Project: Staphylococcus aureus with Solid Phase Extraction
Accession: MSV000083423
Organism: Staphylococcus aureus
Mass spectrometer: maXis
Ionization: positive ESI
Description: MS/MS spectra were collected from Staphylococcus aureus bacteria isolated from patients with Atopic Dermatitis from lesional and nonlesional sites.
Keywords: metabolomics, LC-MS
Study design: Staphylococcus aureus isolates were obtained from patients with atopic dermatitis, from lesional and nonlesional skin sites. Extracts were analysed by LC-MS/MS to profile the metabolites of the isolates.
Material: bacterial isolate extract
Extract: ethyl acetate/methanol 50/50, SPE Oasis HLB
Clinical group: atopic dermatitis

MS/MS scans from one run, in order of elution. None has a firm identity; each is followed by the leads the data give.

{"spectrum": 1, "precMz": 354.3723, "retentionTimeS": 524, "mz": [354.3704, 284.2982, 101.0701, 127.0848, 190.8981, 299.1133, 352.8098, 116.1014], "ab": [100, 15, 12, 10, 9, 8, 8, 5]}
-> Best ion formula, uncertain: C23H48NO+. This scan alone may not settle the call.

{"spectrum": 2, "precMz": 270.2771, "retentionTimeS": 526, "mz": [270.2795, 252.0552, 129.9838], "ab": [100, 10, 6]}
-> Best ion formula, uncertain: C17H36NO+. May be an in-source fragment.

{"spectrum": 3, "precMz": 299.2549, "retentionTimeS": 528, "mz": [299.2554, 127.1100, 95.0838, 256.2690], "ab": [100, 12, 12, 7], "label": ["C18H35O3+ precursor", "C8H15O+", "C7H11+", ""]}
-> Best ion formula, uncertain: C18H35O3+. Confidence 0.54.

{"spectrum": 4, "precMz": 541.4808, "retentionTimeS": 529, "mz": [299.2571, 523.4702, 300.2609, 524.4811], "ab": [100, 28, 19, 8], "label": ["C18H35O3+", "C33H63O4+ (loss of H2O)", "", ""]}
-> Ion C33H65O5+, likely [M+H]+ of C33H64O5; structure open. Class: Glycerolipids. Confidence 0.96.

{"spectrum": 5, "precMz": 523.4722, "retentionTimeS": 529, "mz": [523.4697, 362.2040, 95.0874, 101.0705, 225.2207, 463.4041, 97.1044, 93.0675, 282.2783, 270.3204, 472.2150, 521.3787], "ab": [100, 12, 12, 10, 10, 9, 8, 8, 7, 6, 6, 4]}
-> Best ion formula, uncertain: C33H63O4+. This ion alone may not settle the call.

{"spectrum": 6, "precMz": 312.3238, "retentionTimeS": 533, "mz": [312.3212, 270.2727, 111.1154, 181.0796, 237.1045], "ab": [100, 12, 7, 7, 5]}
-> Best ion formula, uncertain: C20H42NO+. This scan alone may not settle the call.

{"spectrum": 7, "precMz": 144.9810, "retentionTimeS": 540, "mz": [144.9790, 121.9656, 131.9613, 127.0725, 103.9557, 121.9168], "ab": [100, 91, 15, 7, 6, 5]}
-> Likely inorganic or metal-containing ion. Confidence 0.80.

{"spectrum": 8, "precMz": 247.1660, "retentionTimeS": 540, "mz": [124.0848, 247.1670, 220.1172, 124.0617, 107.9671], "ab": [100, 62, 20, 14, 7], "label": ["C6H10N3+", "C12H19N6+ precursor", "", "", ""]}
-> Best ion formula, uncertain: C12H19N6+. This scan alone may not settle the call. Confidence 0.90.

{"spectrum": 9, "precMz": 555.4977, "retentionTimeS": 545, "mz": [299.2563, 313.2740, 537.4800, 327.2922, 285.2443, 101.0971, 300.2695, 175.1250, 552.4811, 220.8789, 299.2217, 539.4951, 281.1965, 117.0702, 243.2306, 233.1726, 327.2649, 313.7943, 469.3297, 553.5069, 228.1222, 251.1143, 314.2693, 437.1749, 538.4999, 553.4586, 313.2398, 537.6401], "ab": [100, 45, 39, 21, 20, 16, 15, 13, 13, 12, 12, 11, 11, 10, 10, 9, 9, 8, 8, 8, 8, 8, 8, 8, 8, 8, 7, 7], "label": ["C18H35O3+", "C19H37O3+", "C34H65O4+ (loss of H2O)", "", "C17H33O3+", "C6H13O+", "", "", "", "", "C17H31O4+", "", "", "C9H9+", "C15H31O2+", "C12H25O4+", "", "", "", "", "", "", "", "", "", "", "", ""]}
-> Best ion formula, uncertain: C34H67O5+.

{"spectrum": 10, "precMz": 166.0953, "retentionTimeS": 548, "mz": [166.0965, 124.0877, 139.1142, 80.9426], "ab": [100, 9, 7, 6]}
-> Composition C8H12N3O+; not identified further. This scan alone may not settle the call.

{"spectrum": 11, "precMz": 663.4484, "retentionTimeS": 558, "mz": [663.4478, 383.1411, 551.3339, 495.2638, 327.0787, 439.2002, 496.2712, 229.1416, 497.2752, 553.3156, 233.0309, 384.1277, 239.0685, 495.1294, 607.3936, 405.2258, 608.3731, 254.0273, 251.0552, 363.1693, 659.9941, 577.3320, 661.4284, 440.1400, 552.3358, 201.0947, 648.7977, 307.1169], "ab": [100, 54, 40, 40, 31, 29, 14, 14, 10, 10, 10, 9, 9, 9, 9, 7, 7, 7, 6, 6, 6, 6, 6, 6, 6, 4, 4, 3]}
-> Ion C42H64O4P+, likely [M+H]+ of C42H63O4P; structure open.

{"spectrum": 12, "precMz": 569.5143, "retentionTimeS": 559, "mz": [299.2563, 327.2859, 551.5006, 300.2610, 328.2908, 552.5059], "ab": [100, 80, 42, 24, 21, 20], "label": ["C18H35O3+", "C20H39O3+", "C35H67O4+ (loss of H2O)", "", "", ""]}
-> Best ion formula, uncertain: C35H69O5+.

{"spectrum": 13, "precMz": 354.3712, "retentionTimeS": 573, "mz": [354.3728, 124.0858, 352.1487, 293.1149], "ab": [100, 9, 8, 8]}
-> Best ion formula, uncertain: C23H48NO+. This scan alone may not settle the call.

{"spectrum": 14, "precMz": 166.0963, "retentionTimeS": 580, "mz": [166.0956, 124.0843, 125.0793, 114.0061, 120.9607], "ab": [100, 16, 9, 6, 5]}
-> Best ion formula, uncertain: C8H12N3O+. This scan alone may not settle the call.

{"spectrum": 15, "precMz": 745.4968, "retentionTimeS": 582, "mz": [195.0020, 745.4980, 551.5113, 173.1124, 573.4896], "ab": [100, 60, 11, 4, 4], "label": ["C3H9NaO6P+", "C38H75NaO10P+ precursor", "", "", ""]}
-> Ion C38H75NaO10P+, likely [M+Na]+ of C38H75O10P; structure open. Confidence 0.80.

{"spectrum": 16, "precMz": 247.1651, "retentionTimeS": 593, "mz": [124.0861, 247.1629, 206.1407], "ab": [100, 50, 14], "label": ["C6H10N3+", "C12H19N6+ precursor", "C10H16N5+ (loss of C2H3N)"]}
-> Best ion formula, uncertain: C12H19N6+. This scan alone may not settle the call. Confidence 0.88.

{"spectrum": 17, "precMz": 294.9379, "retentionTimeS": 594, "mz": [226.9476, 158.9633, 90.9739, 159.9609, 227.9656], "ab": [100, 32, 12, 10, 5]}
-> Likely inorganic or metal-containing ion. Confidence 0.80.

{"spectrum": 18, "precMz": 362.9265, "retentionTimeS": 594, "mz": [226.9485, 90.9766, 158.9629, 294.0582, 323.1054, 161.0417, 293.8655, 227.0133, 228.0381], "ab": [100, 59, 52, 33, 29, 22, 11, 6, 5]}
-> Likely inorganic or metal-containing ion. Confidence 0.80.

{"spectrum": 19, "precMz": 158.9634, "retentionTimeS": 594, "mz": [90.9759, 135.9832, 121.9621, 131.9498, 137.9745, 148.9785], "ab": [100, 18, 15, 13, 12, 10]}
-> Likely inorganic or metal-containing ion. Confidence 0.80.
